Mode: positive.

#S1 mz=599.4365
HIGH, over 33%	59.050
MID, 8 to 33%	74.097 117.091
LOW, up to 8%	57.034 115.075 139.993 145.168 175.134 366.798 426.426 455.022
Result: [M+H]+ of C30H62O11; probably PPG (10), CC(O)COC(C)COC(C)COC(C)COC(C)COC(C)COC(C)COC(C)COC(C)COC(C)CO or a near isomer. Retention 8.2 min.
Candidates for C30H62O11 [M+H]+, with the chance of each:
0.45 PPG (10), CC(O)COC(C)COC(C)COC(C)COC(C)COC(C)COC(C)COC(C)COC(C)COC(C)CO
0.11 CC(O)COC(C)COC(C)COC(C)COC(C)COCC(C)OCC(C)OCC(C)OCC(C)OCC(C)O
0.44 something else
Assigned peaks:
57.034 C3H5O+
59.050 C3H7O+
115.075 C6H11O2+
117.091 C6H13O2+
175.134 C9H19O3+

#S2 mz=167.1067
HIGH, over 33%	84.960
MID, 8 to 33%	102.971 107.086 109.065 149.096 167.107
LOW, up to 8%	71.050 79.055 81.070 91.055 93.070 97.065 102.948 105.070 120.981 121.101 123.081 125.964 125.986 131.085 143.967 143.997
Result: Likely formula C10H14O2 ([M+H]+, ion C10H15O2+). Some main peaks are unassigned, so the spectrum may be mixed. Retention 8.3 min.

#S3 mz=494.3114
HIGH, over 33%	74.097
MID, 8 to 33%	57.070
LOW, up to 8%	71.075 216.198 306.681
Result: Tentative composition C27H44NO7+. This ion alone may not settle the call. Retention 8.3 min.
Assigned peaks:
57.070 C4H9+
74.097 C4H12N+

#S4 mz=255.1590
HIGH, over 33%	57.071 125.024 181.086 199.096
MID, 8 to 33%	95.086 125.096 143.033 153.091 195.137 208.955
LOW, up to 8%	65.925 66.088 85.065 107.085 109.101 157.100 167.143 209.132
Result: Likely formula C14H22O4 ([M+H]+, ion C14H23O4+). Retention 8.3 min.
Candidates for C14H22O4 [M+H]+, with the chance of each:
0.04 ditert-butyl (2Z,4E)-hexa-2,4-dienedioate, CC(C)(C)OC(=O)C=CC=CC(=O)OC(C)(C)C
0.04 2,4-ditert-butylhexa-2,4-dienedioic acid, CC(C)(C)C(=CC(=O)O)C=C(C(=O)O)C(C)(C)C
0.04 CC(C)COC(=O)C=CC=CC(=O)OCC(C)C (in silico)
0.88 something else
Assigned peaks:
57.071 C4H9+ loss of C10H14O4
85.065 C5H9O+ loss of C9H14O3
95.086 C7H11+ loss of C7H12O4
107.085 C8H11+ loss of C6H12O4
109.101 C8H13+ loss of C6H10O4
125.024 C6H5O3+ loss of C8H18O
125.096 C8H13O+ loss of C6H10O3
143.033 C6H7O4+ loss of C8H16
153.091 C9H13O2+ loss of C5H10O2
167.143 C11H19O+ loss of C3H4O3
181.086 C10H13O3+ loss of C4H10O
195.137 C12H19O2+ loss of C2H4O2
199.096 C10H15O4+ loss of C4H8

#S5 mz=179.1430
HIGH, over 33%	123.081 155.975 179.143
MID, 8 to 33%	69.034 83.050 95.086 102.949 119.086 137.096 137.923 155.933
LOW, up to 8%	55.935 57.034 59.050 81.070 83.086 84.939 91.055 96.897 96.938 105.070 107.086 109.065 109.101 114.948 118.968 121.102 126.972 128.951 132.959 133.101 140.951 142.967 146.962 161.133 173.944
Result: Ion formula C12H19O+; adduct and structure open. This scan alone may not settle the call. Retention 8.3 min.

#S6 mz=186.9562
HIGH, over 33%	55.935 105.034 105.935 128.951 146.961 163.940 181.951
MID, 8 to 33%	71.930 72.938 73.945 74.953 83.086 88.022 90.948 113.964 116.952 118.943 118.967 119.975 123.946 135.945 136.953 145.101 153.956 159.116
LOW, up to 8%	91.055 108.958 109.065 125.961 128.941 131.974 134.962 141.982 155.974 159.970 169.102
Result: Likely inorganic or metal-containing ion. Retention 8.3 min.

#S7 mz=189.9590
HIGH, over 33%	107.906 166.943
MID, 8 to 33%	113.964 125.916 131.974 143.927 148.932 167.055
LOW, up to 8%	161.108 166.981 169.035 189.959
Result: Likely inorganic or metal-containing ion. Retention 8.3 min.

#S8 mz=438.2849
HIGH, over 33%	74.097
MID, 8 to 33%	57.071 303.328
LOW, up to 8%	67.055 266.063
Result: Tentative composition C24H40NO6+. This scan alone may not settle the call. Retention 8.3 min.
Assigned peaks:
57.071 C4H9+
67.055 C5H7+
74.097 C4H12N+

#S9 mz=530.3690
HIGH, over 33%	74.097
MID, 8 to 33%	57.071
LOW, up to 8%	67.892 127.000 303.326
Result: Tentative composition C28H52NO8+. This ion alone may not settle the call. Retention 8.3 min.
Assigned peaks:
57.071 C4H9+
74.097 C4H12N+

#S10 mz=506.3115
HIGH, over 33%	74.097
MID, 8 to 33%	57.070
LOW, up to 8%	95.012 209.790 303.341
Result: Fragments with one fitting formula: 74.097 C4H12N+, 57.070 C4H9+. No formula scored well. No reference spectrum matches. Retention 8.4 min.

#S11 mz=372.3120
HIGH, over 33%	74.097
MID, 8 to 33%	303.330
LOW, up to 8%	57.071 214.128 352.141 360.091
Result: Tentative composition C21H42NO4+. Retention 8.4 min.
Assigned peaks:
57.071 C4H9+
74.097 C4H12N+

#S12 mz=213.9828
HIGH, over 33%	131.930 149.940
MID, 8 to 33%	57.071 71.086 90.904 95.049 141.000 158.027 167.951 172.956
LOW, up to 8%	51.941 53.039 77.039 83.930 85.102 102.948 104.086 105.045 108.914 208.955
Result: Likely inorganic or metal-containing ion. This scan alone may not settle the call. Retention 8.4 min.

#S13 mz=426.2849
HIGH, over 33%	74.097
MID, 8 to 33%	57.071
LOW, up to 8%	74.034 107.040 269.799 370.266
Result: Tentative composition C23H40NO6+. Retention 8.4 min.
Assigned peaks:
57.071 C4H9+
74.097 C4H12N+

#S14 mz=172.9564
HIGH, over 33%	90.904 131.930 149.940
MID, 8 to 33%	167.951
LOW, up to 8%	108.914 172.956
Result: Likely inorganic or metal-containing ion. Retention 8.5 min.

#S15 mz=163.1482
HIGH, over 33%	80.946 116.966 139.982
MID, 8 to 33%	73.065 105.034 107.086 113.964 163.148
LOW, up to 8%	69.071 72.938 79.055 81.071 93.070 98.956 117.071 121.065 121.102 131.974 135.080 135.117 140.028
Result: Ion formula C12H19+; adduct and structure open. May be an in-source fragment. Some main peaks are unassigned, so the spectrum may be mixed. Retention 8.5 min.

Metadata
Source given for the study: environmental samples
MS platform: Q Exactive
Method: LC-MS/MS positive mode, Q Exactive
Material: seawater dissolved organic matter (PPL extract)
Setting: shipboard incubation experiment
Study: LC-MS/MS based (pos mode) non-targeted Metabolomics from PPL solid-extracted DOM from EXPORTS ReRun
